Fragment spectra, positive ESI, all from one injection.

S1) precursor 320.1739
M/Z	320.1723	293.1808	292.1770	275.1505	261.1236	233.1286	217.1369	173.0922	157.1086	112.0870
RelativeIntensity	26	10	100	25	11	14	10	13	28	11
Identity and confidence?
Fragments with one fitting formula: 173.0922 C7H13N2O3+, 157.1086 C6H13N4O+, 112.0870 C5H10N3+. No confident formula. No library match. It comes off at 1.5 min.

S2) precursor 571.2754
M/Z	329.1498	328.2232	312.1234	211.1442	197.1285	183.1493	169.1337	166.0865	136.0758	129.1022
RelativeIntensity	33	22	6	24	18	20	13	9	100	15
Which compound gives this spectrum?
Fragments with one fitting formula: 169.1337 C9H17N2O+. No confident formula. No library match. It comes off at 2.2 min.

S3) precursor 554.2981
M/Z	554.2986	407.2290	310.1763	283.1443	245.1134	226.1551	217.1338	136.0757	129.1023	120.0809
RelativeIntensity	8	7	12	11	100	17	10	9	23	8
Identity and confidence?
No confident formula. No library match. It comes off at 2.2 min.

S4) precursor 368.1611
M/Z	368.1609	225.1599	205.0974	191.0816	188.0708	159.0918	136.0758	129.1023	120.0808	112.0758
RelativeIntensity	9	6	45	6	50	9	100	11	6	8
label	precursor	-	C11H13N2O2+ (loss of C9H9NO2)	C10H11N2O2+ (loss of C10H11NO2)	C11H10NO2+ (loss of C9H12N2O2)	C10H11N2+	-	-	-	C6H10NO+
Which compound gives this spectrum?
Likely YW dipeptide, NC(Cc1ccc(O)cc1)C(=O)NC(Cc1c[nH]c2ccccc12)C(=O)O or a close isomer (C20H21N3O4, [M+H]+). Class: Carboxylic acids and derivatives. (p = 0.72). It comes off at 2.4 min.
Structure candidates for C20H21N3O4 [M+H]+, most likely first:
  YW dipeptide, NC(Cc1ccc(O)cc1)C(=O)NC(Cc1c[nH]c2ccccc12)C(=O)O, p=72%
  something else, p=28%

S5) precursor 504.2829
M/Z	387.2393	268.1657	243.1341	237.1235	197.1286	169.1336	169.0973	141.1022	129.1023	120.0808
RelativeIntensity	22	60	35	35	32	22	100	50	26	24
label	C21H31N4O3+ (loss of C4H7NO3)	C13H22N3O3+	C11H19N2O4+	C12H17N2O3+	C10H17N2O2+	C9H17N2O+	C8H13N2O2+	C7H13N2O+	-	-
What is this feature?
Tentative composition C25H38N5O6+. (p = 0.59). It comes off at 2.5 min.

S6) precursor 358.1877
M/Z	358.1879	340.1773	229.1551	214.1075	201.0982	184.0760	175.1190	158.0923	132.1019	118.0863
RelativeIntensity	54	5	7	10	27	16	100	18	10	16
label	precursor	C18H22N5O2+ (loss of H2O)	-	-	C7H13N4O3+ (loss of C11H11N)	C12H10NO+ (loss of C6H14N4O2)	C6H15N4O2+ (loss of C12H9NO)	C6H12N3O2+	C6H14NO2+	C5H12NO2+
What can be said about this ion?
Ion C18H24N5O3+, likely [M+H]+ of C18H23N5O3; structure open. (p = 0.82). It comes off at 3.5 min.

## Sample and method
Source: Pleomorphomonas sp. CF100
MS platform: Q Exactive
Study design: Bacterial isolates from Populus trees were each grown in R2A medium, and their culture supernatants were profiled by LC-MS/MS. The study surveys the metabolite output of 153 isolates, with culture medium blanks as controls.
Material: culture supernatant
Medium: R2A
Extract: methanol-water (1:1)
Strain: Pleomorphomonas sp. CF100
Method: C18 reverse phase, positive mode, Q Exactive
Title: Populus trees 153 microbial isolates
Tags: Populus tree, Plant-microbiome
